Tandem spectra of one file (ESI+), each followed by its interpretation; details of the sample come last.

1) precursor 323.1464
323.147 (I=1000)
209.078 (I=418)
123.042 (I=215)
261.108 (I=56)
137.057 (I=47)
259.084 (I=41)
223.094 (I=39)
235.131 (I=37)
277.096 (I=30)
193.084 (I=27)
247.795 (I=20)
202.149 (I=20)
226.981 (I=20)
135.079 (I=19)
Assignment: Likely formula C15H24O6 ([M+Na]+, ion C15H24NaO6+). Estimated probability 0.79. Retention 372 s.

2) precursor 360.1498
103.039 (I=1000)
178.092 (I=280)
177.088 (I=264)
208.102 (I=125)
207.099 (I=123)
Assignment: [M+NH4]+ of C12H22O11; probably Melibiose, OCC1OC(OCC2OC(O)C(O)C(O)C2O)C(O)C(O)C1O or a near isomer. Another ion of the same compound would help confirm this. Estimated probability 0.70. Retention 374 s.

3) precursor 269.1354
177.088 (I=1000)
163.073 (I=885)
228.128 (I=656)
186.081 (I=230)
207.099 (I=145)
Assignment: Best ion formula, uncertain: C10H17N6O3+. Estimated probability 0.68. Retention 381 s.
Possible structures for C10H16N6O3 [M+H]+ (probability): Nc1ncn(CC(O)CO)c2nc(=NCCO)[nH]c1-2 16%; not listed 84%

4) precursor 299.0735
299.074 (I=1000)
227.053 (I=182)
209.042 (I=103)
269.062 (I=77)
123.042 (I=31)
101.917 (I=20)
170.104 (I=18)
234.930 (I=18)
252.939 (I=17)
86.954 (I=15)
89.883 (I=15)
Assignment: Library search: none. No confident formula. Precursor loses C6H8O6 to 123.042. Retention 382 s.

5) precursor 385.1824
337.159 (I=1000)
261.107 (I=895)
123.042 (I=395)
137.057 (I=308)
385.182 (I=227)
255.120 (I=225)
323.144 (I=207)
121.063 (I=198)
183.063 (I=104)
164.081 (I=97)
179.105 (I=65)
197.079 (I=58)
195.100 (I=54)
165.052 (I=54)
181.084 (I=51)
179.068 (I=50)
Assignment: Best ion formula, uncertain: C13H26N6NaO6+. Another ion of the same compound would help confirm this. Estimated probability 0.58. Retention 384 s.

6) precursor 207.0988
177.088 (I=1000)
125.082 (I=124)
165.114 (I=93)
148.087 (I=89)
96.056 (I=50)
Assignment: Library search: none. Formula candidates: C8H11N6O+ (score 0.51, explains 75%). Top candidate: [M+H]+ of C8H10N6O. Precursor loses CH2O to 177.088. By mass alone: 125.082 C5H9N4+, 96.056 C4H6N3+. Retention 388 s.

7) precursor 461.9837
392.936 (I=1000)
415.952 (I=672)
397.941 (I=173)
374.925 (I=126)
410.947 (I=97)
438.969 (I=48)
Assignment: Reads as inorganic or metal-containing ion. Estimated probability 0.80. Retention 401 s.

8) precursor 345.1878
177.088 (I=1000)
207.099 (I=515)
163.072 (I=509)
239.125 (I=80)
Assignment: Best ion formula, uncertain: C13H25N6O5+. Another ion of the same compound would help confirm this. Estimated probability 0.86. Retention 403 s.

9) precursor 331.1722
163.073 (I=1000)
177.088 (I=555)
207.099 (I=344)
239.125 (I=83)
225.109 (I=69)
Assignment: Best ion formula, uncertain: C12H23N6O5+. Estimated probability 0.78. Retention 406 s.
Possible structures (probability): COCN(COC)c1nc(NC=O)nc(N(COC)COC)n1 as [M+H]+ 8%; COCN(CO)c1nc(N(CO)COC)nc(N(CO)COC)n1 as [M+H-H2O]+ 6%; COCN(CO)c1nc(N(CO)CO)nc(N(COC)COC)n1 as [M+H-H2O]+ 3%; not listed 83%

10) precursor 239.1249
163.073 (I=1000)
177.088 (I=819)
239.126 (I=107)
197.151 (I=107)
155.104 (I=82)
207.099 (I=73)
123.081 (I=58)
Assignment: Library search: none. No confident formula. Retention 408 s.

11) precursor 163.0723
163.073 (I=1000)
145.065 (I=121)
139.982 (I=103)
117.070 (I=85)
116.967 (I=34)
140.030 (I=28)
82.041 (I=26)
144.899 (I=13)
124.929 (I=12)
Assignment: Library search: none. No confident formula. By mass alone: 82.041 C3H4N3+. Retention 423 s.

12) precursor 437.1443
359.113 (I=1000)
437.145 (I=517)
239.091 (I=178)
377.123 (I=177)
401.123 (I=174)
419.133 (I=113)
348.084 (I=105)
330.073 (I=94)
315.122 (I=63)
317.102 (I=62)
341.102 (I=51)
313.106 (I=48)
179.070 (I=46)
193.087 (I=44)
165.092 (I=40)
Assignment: Likely formula C21H24O10 ([M+H]+, ion C21H25O10+). Estimated probability 0.80. Retention 430 s.

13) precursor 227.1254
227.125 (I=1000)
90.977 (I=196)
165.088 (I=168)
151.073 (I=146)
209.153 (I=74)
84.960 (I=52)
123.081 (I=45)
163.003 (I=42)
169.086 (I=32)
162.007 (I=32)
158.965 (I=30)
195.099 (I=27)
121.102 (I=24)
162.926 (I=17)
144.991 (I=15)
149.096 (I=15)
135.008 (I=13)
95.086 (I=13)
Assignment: Best ion formula, uncertain: C10H20NaO4+. The call may need more than this one scan. Retention 433 s.

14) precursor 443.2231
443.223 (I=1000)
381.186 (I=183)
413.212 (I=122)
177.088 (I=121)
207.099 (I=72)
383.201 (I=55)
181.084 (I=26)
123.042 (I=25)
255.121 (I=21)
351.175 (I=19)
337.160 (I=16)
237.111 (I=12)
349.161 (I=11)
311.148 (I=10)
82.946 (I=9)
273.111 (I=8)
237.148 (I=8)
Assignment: Tentatively COCOCN(COC)c1nc(N(COC)COC)nc(N(COC)COC)n1 or a related isomer (C16H32N6O7, [M+Na]+). Class: Organonitrogen compounds. Estimated probability 0.51. Retention 440 s.
Possible structures for C16H32N6O7 [M+Na]+ (probability): COCOCN(COC)c1nc(N(COC)COC)nc(N(COC)COC)n1 27%; COCN(COC)c1nc(N(COC)COC)nc(N(COC)COCCO)n1 (in silico) 12%; not listed 61%

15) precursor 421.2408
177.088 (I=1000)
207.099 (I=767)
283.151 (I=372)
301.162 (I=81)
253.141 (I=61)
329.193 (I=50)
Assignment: Likely COCOCN(COC)c1nc(N(COC)COC)nc(N(COC)COC)n1 (C16H32N6O7, [M+H]+). Class: Organonitrogen compounds. Estimated probability 0.76. Retention 440 s.
Possible structures for C16H32N6O7 [M+H]+ (probability): COCOCN(COC)c1nc(N(COC)COC)nc(N(COC)COC)n1 76%; not listed 24%
